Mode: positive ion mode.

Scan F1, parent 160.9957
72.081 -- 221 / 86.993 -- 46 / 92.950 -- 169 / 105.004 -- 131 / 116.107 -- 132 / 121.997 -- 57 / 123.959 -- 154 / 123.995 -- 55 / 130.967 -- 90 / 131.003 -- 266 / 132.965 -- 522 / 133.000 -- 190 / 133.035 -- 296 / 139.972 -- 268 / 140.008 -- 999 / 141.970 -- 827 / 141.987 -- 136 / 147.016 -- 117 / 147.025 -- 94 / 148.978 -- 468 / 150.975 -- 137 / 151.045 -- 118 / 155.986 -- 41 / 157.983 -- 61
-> Mass differences fit CO to 133.000, C2H4 to 132.965. tR 1.9 min.

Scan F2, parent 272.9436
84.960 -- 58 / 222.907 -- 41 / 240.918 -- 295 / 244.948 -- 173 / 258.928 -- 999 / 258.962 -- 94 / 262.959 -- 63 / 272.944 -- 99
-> Likely inorganic or metal-containing ion. tR 1.9 min.

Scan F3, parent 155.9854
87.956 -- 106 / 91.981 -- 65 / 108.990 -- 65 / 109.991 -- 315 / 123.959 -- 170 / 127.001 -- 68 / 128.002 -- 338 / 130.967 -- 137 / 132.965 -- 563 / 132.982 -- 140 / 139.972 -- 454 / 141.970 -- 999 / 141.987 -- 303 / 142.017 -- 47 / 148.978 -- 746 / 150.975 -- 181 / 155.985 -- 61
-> Likely inorganic or metal-containing ion. tR 1.9 min.

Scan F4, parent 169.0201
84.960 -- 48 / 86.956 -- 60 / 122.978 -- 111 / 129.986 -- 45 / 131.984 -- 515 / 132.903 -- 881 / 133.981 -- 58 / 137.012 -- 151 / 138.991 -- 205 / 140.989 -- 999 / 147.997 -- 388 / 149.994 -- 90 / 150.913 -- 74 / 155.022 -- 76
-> Mass differences fit C2H4 to 140.989, C2H6O to 122.978. tR 1.8 min.

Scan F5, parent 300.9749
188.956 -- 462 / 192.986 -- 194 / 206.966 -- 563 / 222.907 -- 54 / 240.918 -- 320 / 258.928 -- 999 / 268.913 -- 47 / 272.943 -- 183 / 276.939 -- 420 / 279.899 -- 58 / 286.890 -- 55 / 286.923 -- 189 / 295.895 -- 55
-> Likely inorganic or metal-containing ion. A better scan would help confirm this. tR 1.8 min.

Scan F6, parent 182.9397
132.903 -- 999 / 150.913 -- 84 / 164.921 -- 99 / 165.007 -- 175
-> Likely inorganic or metal-containing ion. tR 1.9 min.

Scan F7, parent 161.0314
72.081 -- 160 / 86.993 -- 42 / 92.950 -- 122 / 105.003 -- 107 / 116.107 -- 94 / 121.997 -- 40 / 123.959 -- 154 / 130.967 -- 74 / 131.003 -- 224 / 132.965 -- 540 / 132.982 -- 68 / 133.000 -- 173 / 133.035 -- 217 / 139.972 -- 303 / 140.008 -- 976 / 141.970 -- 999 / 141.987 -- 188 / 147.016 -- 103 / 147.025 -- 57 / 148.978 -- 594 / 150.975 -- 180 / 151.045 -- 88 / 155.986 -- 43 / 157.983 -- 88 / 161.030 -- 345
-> Mass differences fit C2H4 to 133.000. tR 1.8 min.

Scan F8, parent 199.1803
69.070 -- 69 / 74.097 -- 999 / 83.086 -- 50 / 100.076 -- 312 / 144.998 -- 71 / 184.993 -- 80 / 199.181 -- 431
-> [M+H]+ of C11H22N2O; a weak lead is 3-cyclohexyl-1,1-diethylurea, CCN(CC)C(=O)NC1CCCCC1 or something close to it. tR 0.8 min.
Fragment ions: m/z 69.070 C5H9+; m/z 74.097 C4H12N+; m/z 83.086 C6H11+; m/z 100.076 C5H10NO+ (C6H13N lost); m/z 199.181 precursor
Candidates for C11H22N2O [M+H]+, with the chance of each: 3-cyclohexyl-1,1-diethylurea, CCN(CC)C(=O)NC1CCCCC1 (0.28); none of these (0.72)

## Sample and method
MS platform: Q Exactive HF
Study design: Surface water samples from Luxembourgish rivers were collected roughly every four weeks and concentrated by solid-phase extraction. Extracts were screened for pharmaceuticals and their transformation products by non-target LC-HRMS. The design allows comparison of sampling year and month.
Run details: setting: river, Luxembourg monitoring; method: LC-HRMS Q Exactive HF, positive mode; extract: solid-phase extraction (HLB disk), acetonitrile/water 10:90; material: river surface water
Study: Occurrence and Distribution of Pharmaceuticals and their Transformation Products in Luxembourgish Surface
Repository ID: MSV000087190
